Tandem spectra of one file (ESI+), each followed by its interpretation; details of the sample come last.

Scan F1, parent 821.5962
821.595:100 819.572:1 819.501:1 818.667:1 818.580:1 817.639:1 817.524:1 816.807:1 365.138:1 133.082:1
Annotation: Tentative composition C42H86NaO13+. This ion alone may not settle the call. Retention 358 s.

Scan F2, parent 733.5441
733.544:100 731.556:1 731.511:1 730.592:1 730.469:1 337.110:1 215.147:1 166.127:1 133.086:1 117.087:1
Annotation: Ion formula C38H78NaO11+; adduct and structure open. This ion alone may not settle the call. Retention 361 s.

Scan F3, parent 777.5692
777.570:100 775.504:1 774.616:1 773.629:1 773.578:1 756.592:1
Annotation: Ion formula C40H82NaO12+; adduct and structure open. This ion alone may not settle the call. Retention 360 s.

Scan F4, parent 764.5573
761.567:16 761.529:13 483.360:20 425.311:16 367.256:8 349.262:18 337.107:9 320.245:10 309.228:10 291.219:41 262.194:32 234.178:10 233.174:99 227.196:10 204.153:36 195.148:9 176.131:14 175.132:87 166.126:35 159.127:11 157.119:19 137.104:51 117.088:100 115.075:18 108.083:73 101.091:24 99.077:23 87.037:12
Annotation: Tentative composition C42H79NNaO9+. This ion alone may not settle the call. Retention 373 s.

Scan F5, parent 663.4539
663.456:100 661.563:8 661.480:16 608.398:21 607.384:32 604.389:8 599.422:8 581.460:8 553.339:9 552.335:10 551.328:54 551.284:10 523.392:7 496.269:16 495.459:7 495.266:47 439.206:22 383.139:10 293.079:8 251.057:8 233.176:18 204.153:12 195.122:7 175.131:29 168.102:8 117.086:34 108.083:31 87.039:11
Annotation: Tentatively Tris(2,4-di-tert-butylphenyl)phosphate, CC(C)(C)c1ccc(OP(=O)(Oc2ccc(C(C)(C)C)cc2C(C)(C)C)Oc2ccc(C(C)(C)C)cc2C(C)(C)C)c(C(C)(C)C)c1 or a related isomer (C42H63O4P, [M+H]+). Retention 377 s.

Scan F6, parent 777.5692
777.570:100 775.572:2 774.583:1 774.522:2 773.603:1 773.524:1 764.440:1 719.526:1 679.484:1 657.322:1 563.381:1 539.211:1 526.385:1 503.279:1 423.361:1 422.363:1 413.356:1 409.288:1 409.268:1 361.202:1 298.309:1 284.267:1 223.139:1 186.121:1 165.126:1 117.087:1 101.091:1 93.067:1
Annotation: Ion formula C40H82NaO12+; adduct and structure open. This ion alone may not settle the call. Retention 361 s.

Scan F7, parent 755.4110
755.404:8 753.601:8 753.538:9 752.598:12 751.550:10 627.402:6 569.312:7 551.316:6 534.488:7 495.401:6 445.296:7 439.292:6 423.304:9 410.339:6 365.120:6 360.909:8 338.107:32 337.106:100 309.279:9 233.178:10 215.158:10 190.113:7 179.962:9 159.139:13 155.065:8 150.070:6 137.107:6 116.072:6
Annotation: Small ions: 159.139 C9H19O2+, 137.107 C8H13N2+, 116.072 C5H10NO2+. No formula scored well. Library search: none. Retention 370 s.

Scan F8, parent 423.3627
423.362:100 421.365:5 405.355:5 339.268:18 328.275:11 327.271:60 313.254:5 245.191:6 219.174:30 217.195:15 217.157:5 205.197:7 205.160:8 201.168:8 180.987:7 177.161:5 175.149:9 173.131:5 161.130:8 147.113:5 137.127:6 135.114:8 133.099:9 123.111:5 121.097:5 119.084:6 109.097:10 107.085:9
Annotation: C30H47O+; most likely C30H46O as [M+H]+. No structure assigned. Retention 360 s.

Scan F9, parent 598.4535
487.340:22 433.298:16 413.377:14 395.368:13 371.242:22 369.262:13 347.275:14[C19H39O5+] 330.740:11 321.200:10 315.154:10 289.244:12 272.198:17[C18H26NO+] 255.152:40 243.176:42[C17H23O+] 233.175:19[C12H25O4+] 231.196:53[C13H27O3+] 214.154:100 203.120:10 185.134:77 175.132:34[C9H19O3+] 174.216:10 174.160:19 173.153:74[C10H21O2+] 135.098:11 117.089:46 115.110:89[C7H15O+] 101.094:12[C6H13O+] 81.027:58
Annotation: C30H64NO10+; most likely C30H60O10 as [M+NH4]+. No structure assigned. A better scan would help confirm this. Retention 377 s.

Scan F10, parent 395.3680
395.368:100[precursor] 289.290:2[C21H37+] 275.273:3[C20H35+] 255.211:3[C19H27+] 241.193:3[C18H25+] 227.179:2[C17H23+] 213.165:3[C16H21+] 201.164:2[C15H21+] 199.147:4[C15H19+] 187.146:2[C14H19+] 173.130:4[C13H17+] 161.132:2[C12H17+] 160.120:1 159.115:10[C12H15+] 157.099:3[C12H13+] 149.130:2[C11H17+] 147.115:5[C11H15+] 145.099:10[C11H13+] 133.098:6 131.083:2[C10H11+] 123.114:2 119.083:2 111.113:2 105.067:2 97.097:2 95.081:2 85.096:2 81.065:5
Annotation: Tentative composition C29H47+. Retention 361 s.
Candidates, with the chance of each: Ikshusterol, CCC(CCC(C)C1CCC2C3C(O)C=C4CC(O)CCC4(C)C3CCC12C)C(C)C as [M+H-2H2O]+ 0.19; Stigmast-4-ene-3,6-diol, CCC(CCC(C)C1CCC2C3CC(O)C4=CC(O)CCC4(C)C3CCC12C)C(C)C as [M+H-2H2O]+ 0.04; CCC(CCC(C)C1CCC2C3C=CC4=CC=CCC4(C)C3CCC12C)C(C)C as [M+H]+ 0.04; something else 0.73

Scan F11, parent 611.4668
425.375:4 424.365:30 423.364:100[C30H47O+] 205.196:5[C15H25+] 189.109:4
Annotation: C39H63O5+; most likely C39H62O5 as [M+H]+. No structure assigned. A better scan would help confirm this. Retention 373 s.

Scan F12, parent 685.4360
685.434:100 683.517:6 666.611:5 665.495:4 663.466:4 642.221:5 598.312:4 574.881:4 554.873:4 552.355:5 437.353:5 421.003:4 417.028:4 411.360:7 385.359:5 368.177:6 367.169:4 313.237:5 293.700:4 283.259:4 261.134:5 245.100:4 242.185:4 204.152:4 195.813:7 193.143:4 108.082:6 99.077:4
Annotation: Ion formula C42H63NaO4P+; adduct and structure open. This ion alone may not settle the call. Retention 378 s.

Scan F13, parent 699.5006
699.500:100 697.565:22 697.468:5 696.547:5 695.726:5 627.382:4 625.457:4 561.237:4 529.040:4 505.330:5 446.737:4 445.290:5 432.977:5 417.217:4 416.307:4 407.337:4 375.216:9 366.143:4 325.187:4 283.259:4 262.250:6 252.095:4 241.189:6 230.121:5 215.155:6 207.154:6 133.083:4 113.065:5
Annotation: Likely inorganic or metal-containing ion. A better scan would help confirm this. Retention 375 s.

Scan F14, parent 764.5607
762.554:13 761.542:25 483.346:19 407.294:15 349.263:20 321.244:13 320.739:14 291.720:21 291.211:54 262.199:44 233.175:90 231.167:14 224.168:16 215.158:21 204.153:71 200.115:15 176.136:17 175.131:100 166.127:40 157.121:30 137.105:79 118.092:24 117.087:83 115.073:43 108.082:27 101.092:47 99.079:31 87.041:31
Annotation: Tentative composition C42H79NNaO9+. This ion alone may not settle the call. Retention 371 s.

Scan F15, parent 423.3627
423.362:100[precursor] 353.283:7[C25H37O+ (loss of C5H10)] 340.273:6 339.268:23[C24H35O+ (loss of C6H12)] 328.270:12 327.270:74[C23H35O+ (loss of C7H12)] 313.254:7[C22H33O+] 271.242:7[C20H31+] 259.206:9[C18H27O+] 245.228:8 245.191:8[C17H25O+] 231.210:10[C17H27+] 219.175:19[C15H23O+] 217.195:19[C16H25+] 205.196:11[C15H25+] 205.159:9[C14H21O+] 203.178:9[C15H23+] 193.161:6 189.163:7[C14H21+] 175.148:6[C13H19+] 161.132:9[C12H17+] 149.127:7 137.130:8 135.116:10[C10H15+] 123.115:6[C9H15+] 121.099:12 109.098:12 95.081:11
Annotation: C30H47O+; most likely C30H46O as [M+H]+. No structure assigned. Retention 359 s.

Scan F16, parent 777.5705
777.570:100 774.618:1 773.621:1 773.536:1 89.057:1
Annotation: Ion formula C40H82NaO12+; adduct and structure open. This ion alone may not settle the call. Retention 360 s.

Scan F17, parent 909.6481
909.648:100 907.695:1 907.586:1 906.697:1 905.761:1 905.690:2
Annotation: Tentative composition C46H94NaO15+. This ion alone may not settle the call. Retention 358 s.

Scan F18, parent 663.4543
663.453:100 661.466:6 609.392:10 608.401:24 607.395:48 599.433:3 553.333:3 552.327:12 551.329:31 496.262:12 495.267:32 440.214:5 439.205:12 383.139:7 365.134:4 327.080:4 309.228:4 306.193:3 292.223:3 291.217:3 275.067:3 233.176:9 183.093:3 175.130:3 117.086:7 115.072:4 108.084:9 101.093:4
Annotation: Ion formula C42H64O4P+; adduct and structure open. A better scan would help confirm this. Retention 378 s.

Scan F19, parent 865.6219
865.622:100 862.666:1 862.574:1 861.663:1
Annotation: Tentative composition C44H90NaO14+. This ion alone may not settle the call. Retention 358 s.

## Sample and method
Sample origin: Homo sapiens
Instrument: maXis
Material: skin
Clinical group: healthy
Project: DrugMetabolism
Repository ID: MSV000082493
